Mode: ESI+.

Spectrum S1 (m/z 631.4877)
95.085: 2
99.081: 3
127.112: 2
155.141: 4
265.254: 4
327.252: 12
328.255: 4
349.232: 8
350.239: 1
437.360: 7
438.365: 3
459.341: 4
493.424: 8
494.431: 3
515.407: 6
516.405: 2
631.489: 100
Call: Ion formula probably C37H68NaO6+. Retention time: 12.4 min.
Peak assignments: 631.489: C37H68NaO6+ (precursor); 515.407: C31H56NaO4+; 459.341: C27H48NaO4+; 349.232: C19H34NaO4+; 265.254: C18H33O+; 155.141: C10H19O+; 127.112: C8H15O+; 99.081: C6H11O+; 95.085: C7H11+

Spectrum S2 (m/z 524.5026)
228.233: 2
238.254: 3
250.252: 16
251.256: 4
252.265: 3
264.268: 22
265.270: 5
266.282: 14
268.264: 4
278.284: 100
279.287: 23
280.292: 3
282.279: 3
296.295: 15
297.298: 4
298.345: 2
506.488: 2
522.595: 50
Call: A weak lead: Cer 33:1;O2, C33H65NO3, [M+H]+. Estimated probability 0.55. Retention time: 11.0 min.
Peak assignments: 296.295: C19H38NO+; 278.284: C19H36N+; 268.264: C17H34NO+; 266.282: C18H36N+; 264.268: C18H34N+; 250.252: C17H32N+

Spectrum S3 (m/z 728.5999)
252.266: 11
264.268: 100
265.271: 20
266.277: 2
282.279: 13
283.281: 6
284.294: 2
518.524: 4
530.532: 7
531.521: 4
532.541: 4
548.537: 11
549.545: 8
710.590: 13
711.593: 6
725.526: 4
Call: A weak lead: HexCer 36:1;O2, C42H81NO8, [M+H]+. Estimated probability 0.62. Retention time: 11.0 min.
Peak assignments: 710.590: C42H80NO7+ (H2O lost); 548.537: C36H70NO2+; 530.532: C36H68NO+; 518.524: C35H68NO+; 282.279: C18H36NO+; 264.268: C18H34N+; 252.266: C17H34N+

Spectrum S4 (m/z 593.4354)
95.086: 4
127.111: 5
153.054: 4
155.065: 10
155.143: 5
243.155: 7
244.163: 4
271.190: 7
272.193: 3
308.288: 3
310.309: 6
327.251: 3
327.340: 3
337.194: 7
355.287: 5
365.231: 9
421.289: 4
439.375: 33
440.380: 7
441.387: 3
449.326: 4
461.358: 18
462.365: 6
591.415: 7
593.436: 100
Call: Ion formula probably C33H62NaO7+. Retention time: 10.9 min.
Peak assignments: 593.436: C33H62NaO7+ (precursor); 461.358: C27H50NaO4+; 449.326: C25H46NaO5+; 421.289: C23H42NaO5+; 365.231: C19H34NaO5+; 355.287: C21H39O4+; 243.155: C11H24NaO4+; 155.143: C10H19O+; 153.054: C8H9O3+; 127.111: C8H15O+; 95.086: C7H11+

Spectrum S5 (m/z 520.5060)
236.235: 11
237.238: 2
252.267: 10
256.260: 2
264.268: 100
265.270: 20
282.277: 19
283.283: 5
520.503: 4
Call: Probably Cer 34:1;O2, C34H67NO3, as [M+H-H2O]+. Estimated probability 0.76. Retention time: 11.4 min.
Peak assignments: 520.503: C34H66NO2+ (precursor); 282.277: C18H36NO+; 264.268: C18H34N+; 252.267: C17H34N+; 236.235: C16H30N+

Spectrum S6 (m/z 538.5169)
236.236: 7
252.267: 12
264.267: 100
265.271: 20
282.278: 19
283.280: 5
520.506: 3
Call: Probably Cer 34:1;O2, C34H67NO3, as [M+H]+. A better scan would help confirm this. Estimated probability 0.70. Retention time: 11.4 min.
Peak assignments: 282.278: C18H36NO+; 264.267: C18H34N+; 252.267: C17H34N+; 236.236: C16H30N+

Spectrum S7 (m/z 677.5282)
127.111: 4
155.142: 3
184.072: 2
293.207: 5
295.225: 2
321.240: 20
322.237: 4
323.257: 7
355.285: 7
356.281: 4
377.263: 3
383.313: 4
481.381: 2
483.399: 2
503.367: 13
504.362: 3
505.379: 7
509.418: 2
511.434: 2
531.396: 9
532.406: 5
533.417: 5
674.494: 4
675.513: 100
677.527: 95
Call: Ion formula probably C39H74NaO7+. This ion alone may not settle the call. Retention time: 11.6 min.

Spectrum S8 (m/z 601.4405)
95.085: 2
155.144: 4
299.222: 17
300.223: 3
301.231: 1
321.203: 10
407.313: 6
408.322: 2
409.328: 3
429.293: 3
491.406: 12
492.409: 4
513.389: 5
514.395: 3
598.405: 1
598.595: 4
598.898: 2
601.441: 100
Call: Ion formula probably C35H62NaO6+. Retention time: 11.4 min.
Peak assignments: 601.441: C35H62NaO6+ (precursor); 429.293: C25H42NaO4+; 155.144: C10H19O+; 95.085: C7H11+

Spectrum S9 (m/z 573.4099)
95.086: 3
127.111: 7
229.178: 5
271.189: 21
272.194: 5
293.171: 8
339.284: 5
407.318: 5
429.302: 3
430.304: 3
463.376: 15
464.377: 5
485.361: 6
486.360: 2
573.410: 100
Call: Ion formula probably C33H58NaO6+. Retention time: 10.9 min.
Peak assignments: 573.410: C33H58NaO6+ (precursor); 429.302: C25H42NaO4+; 407.318: C25H43O4+; 339.284: C19H40NaO3+; 229.178: C13H25O3+; 127.111: C8H15O+; 95.086: C7H11+

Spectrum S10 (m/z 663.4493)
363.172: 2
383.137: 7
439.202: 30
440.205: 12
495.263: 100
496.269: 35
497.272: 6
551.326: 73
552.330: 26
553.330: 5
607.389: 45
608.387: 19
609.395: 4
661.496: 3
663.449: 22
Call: [M+H]+ of C42H63O4P, probably Tris(2,4-di-tert-butylphenyl)phosphate, CC(C)(C)c1ccc(OP(=O)(Oc2ccc(C(C)(C)C)cc2C(C)(C)C)Oc2ccc(C(C)(C)C)cc2C(C)(C)C)c(C(C)(C)C)c1. Class: Organic phosphoric acids and derivatives. Estimated probability 0.84. Retention time: 11.8 min.
Peak assignments: 663.449: C42H64O4P+ (precursor); 607.389: C38H56O4P+ (C4H8 lost); 551.326: C34H48O4P+; 495.263: C30H40O4P+; 439.202: C26H32O4P+; 383.137: C22H24O4P+
Structure candidates for C42H63O4P [M+H]+, most likely first: Tris(2,4-di-tert-butylphenyl)phosphate, CC(C)(C)c1ccc(OP(=O)(Oc2ccc(C(C)(C)C)cc2C(C)(C)C)Oc2ccc(C(C)(C)C)cc2C(C)(C)C)c(C(C)(C)C)c1 0.84; other 0.16

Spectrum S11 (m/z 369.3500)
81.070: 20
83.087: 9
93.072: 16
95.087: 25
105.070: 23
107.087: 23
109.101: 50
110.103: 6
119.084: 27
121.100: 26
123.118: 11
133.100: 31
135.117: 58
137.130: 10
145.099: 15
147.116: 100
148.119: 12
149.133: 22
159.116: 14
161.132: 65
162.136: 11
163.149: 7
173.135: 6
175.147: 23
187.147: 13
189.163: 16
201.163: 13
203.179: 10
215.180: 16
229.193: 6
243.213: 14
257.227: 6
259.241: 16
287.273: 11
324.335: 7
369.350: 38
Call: [M+H-2H2O]+ of C27H48O2; a weak lead is 5beta-cholestane-3alpha,7alpha-diol, CC(C)CCCC(C)C1CCC2C3C(O)CC4CC(O)CCC4(C)C3CCC12C or something close to it. Class: Steroids and steroid derivatives. Estimated probability 0.51. Retention time: 11.0 min.
Peak assignments: 369.350: C27H45+ (precursor); 287.273: C21H35+ (C6H10 lost); 259.241: C19H31+; 257.227: C19H29+; 243.213: C18H27+; 229.193: C17H25+; 215.180: C16H23+; 203.179: C15H23+; 201.163: C15H21+; 189.163: C14H21+; 187.147: C14H19+; 175.147: C13H19+; 163.149: C12H19+; 161.132: C12H17+; 159.116: C12H15+; 149.133: C11H17+; 147.116: C11H15+; 145.099: C11H13+; 135.117: C10H15+; 133.100: C10H13+; 123.118: C9H15+; 121.100: C9H13+; 119.084: C9H11+; 109.101: C8H13+; 105.070: C8H9+; 95.087: C7H11+; 93.072: C7H9+; 83.087: C6H11+; 81.070: C6H9+
Structure candidates for C27H48O2 [M+H-2H2O]+, most likely first: 5-beta-cholestan-3-beta,6-beta-diol, CC(C)CCCC(C)C1CCC2C3CC(O)C4CC(O)CCC4(C)C3CCC12C 0.13; CC(C)CCCC(C)C1CCC2C3CCC4CC(O)CC(O)C4(C)C3CCC12C 0.06; 5beta-cholestane-3alpha,7alpha-diol, CC(C)CCCC(C)C1CCC2C3C(O)CC4CC(O)CCC4(C)C3CCC12C 0.05; 5alpha-Hydroxycholesterol, CC(C)CCCC(C)C1CCC2C3CCC4(O)CC(O)CCC4(C)C3CCC12C 0.05; other 0.71

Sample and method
Source given for the study: food metagenome
Mass spectrometer: maXis
Method: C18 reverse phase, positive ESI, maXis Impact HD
Material: goat cheese
Extract: ethanol-water (19:1)
Project: GFOP - Food - Italy - Italy plate2
